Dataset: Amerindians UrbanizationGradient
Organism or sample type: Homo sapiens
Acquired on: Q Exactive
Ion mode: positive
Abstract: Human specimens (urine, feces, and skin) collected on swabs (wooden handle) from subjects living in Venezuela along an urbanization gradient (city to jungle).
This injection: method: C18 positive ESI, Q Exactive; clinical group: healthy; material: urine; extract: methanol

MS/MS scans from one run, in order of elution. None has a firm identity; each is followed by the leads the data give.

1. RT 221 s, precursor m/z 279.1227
major: m/z 179.070 [C10H11O3+]
moderate: m/z 205.086 [C12H13O3+ loss of C3H6O2], 237.112 [C13H17O4+ loss of C2H2O]
minor: m/z 180.074
Result: Likely formula C15H18O5 ([M+H]+, ion C15H19O5+). Likely class: Benzene and substituted derivatives. This scan alone may not settle the call.

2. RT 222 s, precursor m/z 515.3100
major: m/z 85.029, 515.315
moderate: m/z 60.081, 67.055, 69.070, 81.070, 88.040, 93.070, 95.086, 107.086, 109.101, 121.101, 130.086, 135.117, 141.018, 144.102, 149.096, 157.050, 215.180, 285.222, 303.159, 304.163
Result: Small ions: 149.096 C10H13O+, 144.102 C7H14NO2+, 135.117 C10H15+, 130.086 C6H12NO2+, 121.101 C9H13+, 109.101 C8H13+, 107.086 C8H11+, 95.086 C7H11+, 93.070 C7H9+, 88.040 C3H6NO2+, 85.029 C4H5O2+, 81.070 C6H9+, 69.070 C5H9+, 67.055 C5H7+, 60.081 C3H10N+. Formula: undetermined. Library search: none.

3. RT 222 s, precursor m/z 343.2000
major: m/z 343.200 [C18H28N2NaO3+ precursor]
moderate: m/z 71.086 [C5H11+], 122.027, 148.073 [C7H11NNaO+]
minor: m/z 57.070 [C4H9+], 60.081 [C3H10N+], 67.055 [C5H7+], 79.055 [C6H7+], 81.070 [C6H9+], 85.029 [C4H5O2+], 91.054 [C7H7+], 93.070 [C7H9+], 95.086 [C7H11+], 105.070 [C8H9+], 107.086 [C8H11+], 109.101 [C8H13+], 119.086 [C9H11+], 121.101 [C9H13+], 135.117 [C10H15+], 209.136, 218.115 [C11H17NNaO2+], 240.196 [C14H26NO2+]
Result: Ion formula probably C18H28N2NaO3+. Another ion of the same compound would help confirm this.

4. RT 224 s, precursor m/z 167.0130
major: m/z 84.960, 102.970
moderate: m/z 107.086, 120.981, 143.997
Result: Likely inorganic or metal-containing ion.

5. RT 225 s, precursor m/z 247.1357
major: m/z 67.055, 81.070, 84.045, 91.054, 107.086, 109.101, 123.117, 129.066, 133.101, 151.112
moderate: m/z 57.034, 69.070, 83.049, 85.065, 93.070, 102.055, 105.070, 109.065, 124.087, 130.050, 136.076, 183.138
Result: Small ions: 124.087 C6H10N3+, 123.117 C9H15+, 109.101 C8H13+, 85.065 C5H9O+, 83.049 C5H7O+, 81.070 C6H9+, 69.070 C5H9+, 67.055 C5H7+, 57.034 C3H5O+. Formula: undetermined. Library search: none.

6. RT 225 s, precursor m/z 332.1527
major: m/z 122.027 [C3H8NO2S+], 164.038 [C5H10NO3S+]
moderate: m/z 76.022 [C2H6NS+], 107.086 [C8H11+], 109.101 [C8H13+], 118.032 [C4H8NOS+], 133.101 [C10H13+], 146.027 [C5H8NO2S+]
Result: Likely formula C15H25NO5S ([M+H]+, ion C15H26NO5S+). Likely class: Carboxylic acids and derivatives.

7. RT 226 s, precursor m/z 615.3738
major: m/z 129.091 [C7H13O2+], 385.311 [C26H41O2+], 403.321 [C26H43O3+]
moderate: m/z 95.086 [C7H11+], 111.081 [C7H11O+], 113.096 [C7H13O+], 135.117 [C10H15+], 141.018 [C6H5O4+], 145.101 [C11H13+], 147.117 [C11H15+], 159.117 [C12H15+], 161.133 [C12H17+], 180.102, 213.164 [C16H21+], 215.180 [C16H23+], 227.180 [C17H23+], 241.195 [C18H25+], 253.195 [C19H25+], 323.274 [C24H35+], 349.289, 367.300, 386.314
Result: Likely formula C32H54O11 ([M+H]+, ion C32H55O11+). Likely class: Steroids and steroid derivatives.

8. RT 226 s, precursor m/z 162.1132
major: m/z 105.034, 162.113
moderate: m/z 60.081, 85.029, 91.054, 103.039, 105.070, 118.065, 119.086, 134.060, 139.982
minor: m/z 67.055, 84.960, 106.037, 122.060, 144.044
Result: Composition C7H16NO3+; not identified further. Some main peaks are unassigned, so the spectrum may be mixed.

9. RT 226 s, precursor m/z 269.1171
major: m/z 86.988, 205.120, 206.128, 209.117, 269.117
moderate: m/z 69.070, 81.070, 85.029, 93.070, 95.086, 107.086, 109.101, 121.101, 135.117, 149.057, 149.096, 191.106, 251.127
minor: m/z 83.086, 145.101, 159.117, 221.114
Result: Composition C17H17O3+; not identified further. This scan alone may not settle the call.

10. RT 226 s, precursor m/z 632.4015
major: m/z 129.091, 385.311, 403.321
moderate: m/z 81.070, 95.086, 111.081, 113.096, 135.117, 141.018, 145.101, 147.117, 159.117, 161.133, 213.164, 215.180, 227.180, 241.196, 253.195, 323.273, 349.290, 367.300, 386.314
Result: Likely formula C32H54O11 ([M+NH4]+, ion C32H58NO11+).

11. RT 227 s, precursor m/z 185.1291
major: m/z 125.107 [C7H13N2+ loss of C2H4O2], 126.091 [C7H12NO+ loss of C2H5NO]
moderate: m/z 83.086 [C6H11+], 84.960, 98.060 [C5H8NO+ loss of C4H9NO], 100.076 [C5H10NO+ loss of C4H7NO], 102.970, 143.118 [C7H15N2O+ loss of C2H2O], 185.129 [C9H17N2O2+ precursor]
minor: m/z 143.997, 162.008
Result: Likely formula C9H16N2O2 ([M+H]+, ion C9H17N2O2+).
Candidates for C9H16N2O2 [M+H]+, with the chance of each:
  N-[3-(2-oxopyrrolidin-1-yl)propyl]acetamide, CC(=O)NCCCN1CCCC1=O 0.35
  not listed 0.65

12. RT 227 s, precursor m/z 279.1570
major: m/z 279.157 [C14H24NaO4+ precursor]
moderate: m/z 179.070, 219.138 [C14H19O2+ loss of H5NaO2]
minor: m/z 81.070 [C6H9+], 85.029 [C4H5O2+], 93.070 [C7H9+], 95.086 [C7H11+], 107.085 [C8H11+], 119.086 [C9H11+], 135.081 [C9H11O+], 144.065, 145.101 [C11H13+], 149.023, 150.068, 151.076 [C9H11O2+], 163.076, 165.091 [C10H13O2+], 177.091 [C11H13O2+], 205.086, 237.113, 261.149, 261.185
Result: Likely formula C14H24O4 ([M+Na]+, ion C14H24NaO4+).

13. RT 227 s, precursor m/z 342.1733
major: m/z 85.029 [C4H5O2+], 199.079 [C10H15O2S+], 283.100 [C14H19O4S+ loss of C3H9N], 342.174 [C17H28NO4S+ precursor]
moderate: m/z 181.068 [C10H13OS+], 219.175 [C15H23O+], 220.178
minor: m/z 60.081 [C3H10N+]
Result: Ion formula probably C17H28NO4S+. Another ion of the same compound would help confirm this.

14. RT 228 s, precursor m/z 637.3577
major: m/z 461.324 [C26H46NaO5+]
moderate: m/z 138.055, 462.327, 637.356 [C32H54NaO11+ precursor]
minor: m/z 126.055, 204.086
Result: Ion formula probably C32H54NaO11+. Likely class: Steroids and steroid derivatives.

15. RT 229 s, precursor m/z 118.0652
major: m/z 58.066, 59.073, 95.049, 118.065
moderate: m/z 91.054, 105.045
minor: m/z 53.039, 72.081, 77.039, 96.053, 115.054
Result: Composition C8H8N+; not identified further.

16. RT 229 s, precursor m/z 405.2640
major: m/z 97.063, 209.133 [C16H17+], 268.182 [C19H24O+•], 333.221 [C24H29O+ loss of H8O4], 351.232 [C24H31O2+ loss of 3 H2O], 369.243 [C24H33O3+ loss of 2 H2O], 405.265 [C24H37O5+ precursor]
moderate: m/z 119.084, 121.063, 123.079, 145.099, 175.112 [C12H15O+], 183.117 [C14H15+], 199.148 [C15H19+], 227.144 [C16H19O+], 241.159 [C17H21O+], 245.154 [C16H21O2+], 293.190 [C21H25O+], 311.200 [C21H27O2+ loss of C3H10O3], 315.211 [C24H27+ loss of H10O5], 370.246, 387.254 [C24H35O4+ loss of H2O]
Result: Tentatively 7alpha,12alpha-dihydroxy-3-oxochol-4-en-24-oate, CC(CCC(=O)O)C1CCC2C3C(O)CC4=CC(=O)CCC4(C)C3CC(O)C12C or a related isomer (C24H36O5, [M+H]+). Likely class: Steroids and steroid derivatives.
Candidates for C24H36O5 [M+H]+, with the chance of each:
  7alpha,12alpha-dihydroxy-3-oxochol-4-en-24-oate, CC(CCC(=O)O)C1CCC2C3C(O)CC4=CC(=O)CCC4(C)C3CC(O)C12C 0.36
  3alpha,12alpha-Dihydroxy-6-oxo-5beta-chol-7-en-24-oic Acid, CC(CCC(=O)O)C1CCC2C3=CC(=O)C4CC(O)CCC4(C)C3CC(O)C21C 0.12
  not listed 0.52

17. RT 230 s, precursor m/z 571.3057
major: m/z 58.066 [C3H8N+], 59.073, 85.029 [C4H5O2+], 144.102 [C7H14NO2+], 203.115, 243.147, 392.280 [C23H38NO4+], 393.287 [C23H39NO4+•], 394.296 [C23H40NO4+], 442.263 [C23H40NO5S+]
moderate: m/z 60.081 [C3H10N+], 119.086 [C9H11+], 180.102 [C10H14NO2+], 184.074, 197.081 [C10H13O4+], 216.123 [C10H18NO4+], 242.139 [C12H20NO4+], 268.154 [C14H22NO4+], 313.225, 336.218 [C19H30NO4+], 339.241, 410.291 [C23H40NO5+]
Result: Ion formula probably C28H47N2O8S+.

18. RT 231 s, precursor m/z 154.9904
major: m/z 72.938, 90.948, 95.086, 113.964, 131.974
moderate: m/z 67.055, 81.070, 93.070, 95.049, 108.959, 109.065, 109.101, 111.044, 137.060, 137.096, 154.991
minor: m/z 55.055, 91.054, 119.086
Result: Reads as iron adduct ion (FeC4H7N2O+).

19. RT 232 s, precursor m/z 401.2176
major: m/z 81.070 [C6H9+], 85.065 [C5H9O+], 93.070 [C7H9+], 95.086 [C7H11+], 107.049 [C7H7O+], 109.101 [C8H13+], 119.086 [C9H11+], 121.102 [C9H13+], 133.101 [C10H13+], 135.081 [C9H11O+], 157.102 [C12H13+], 175.112 [C12H15O+], 177.091 [C11H13O2+], 185.096 [C13H13O+], 189.164 [C14H21+], 203.107 [C13H15O2+], 207.174 [C14H23O+], 221.118 [C13H17O3+], 281.138 [C15H21O5+], 329.176 [C20H25O4+ loss of H8O4], 347.186 [C20H27O5+ loss of 3 H2O], 365.197 [C20H29O6+ loss of 2 H2O]
Result: Likely formula C20H32O8 ([M+H]+, ion C20H33O8+).
Candidates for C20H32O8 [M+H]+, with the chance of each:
  CCCCCC(O)C=CC1OOC(C=CC(O)CCCC(=O)O)C2CC1OO2 0.18
  Ryanodol, CC1CCC2(O)C3(C)CC4(O)OC2(C1O)C1(O)C3(O)C(O)C(O)(C(C)C)C41C 0.12
  CCCCCC(O)C=CC1OC(O)(C(=O)C=CC(O)CCCC(=O)O)CC1O 0.04
  not listed 0.66

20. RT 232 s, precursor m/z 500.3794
major: m/z 59.050 [C3H7O+], 117.091 [C6H13O2+]
moderate: m/z 57.034 [C3H5O+], 175.133 [C9H19O3+]
minor: m/z 233.175 [C12H25O4+]
Result: [M+NH4]+ of C24H50O9, probably PPG (8), CC(O)COC(C)COC(C)COC(C)COC(C)COC(C)COC(C)COC(C)CO. Likely class: Organooxygen compounds.
Candidates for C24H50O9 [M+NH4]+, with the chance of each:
  PPG (8), CC(O)COC(C)COC(C)COC(C)COC(C)COC(C)COC(C)COC(C)CO 0.72
  CC(O)COC(C)COC(C)COC(C)COCC(C)OCC(C)OCC(C)OCC(C)O 0.06
  not listed 0.22

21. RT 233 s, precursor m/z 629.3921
major: m/z 363.305, 381.316, 399.326 [C27H43O2+]
moderate: m/z 95.086 [C7H11+], 107.086 [C8H11+], 109.101 [C8H13+], 127.112 [C8H15O+], 141.018 [C6H5O4+], 143.107 [C8H15O2+], 145.101 [C11H13+], 147.117 [C11H15+], 159.117 [C12H15+], 161.133 [C12H17+], 201.164 [C15H21+], 213.163 [C16H21+], 227.180 [C17H23+], 253.195 [C19H25+], 255.211 [C19H27+], 295.241 [C22H31+], 382.319, 400.329, 417.336 [C27H45O3+]
Result: Likely formula C33H56O11 ([M+H]+, ion C33H57O11+). Likely class: Steroids and steroid derivatives.

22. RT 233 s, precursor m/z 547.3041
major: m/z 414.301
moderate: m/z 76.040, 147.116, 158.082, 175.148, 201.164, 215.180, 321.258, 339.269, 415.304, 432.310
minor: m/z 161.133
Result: Composition C26H47N2O8S+; not identified further.
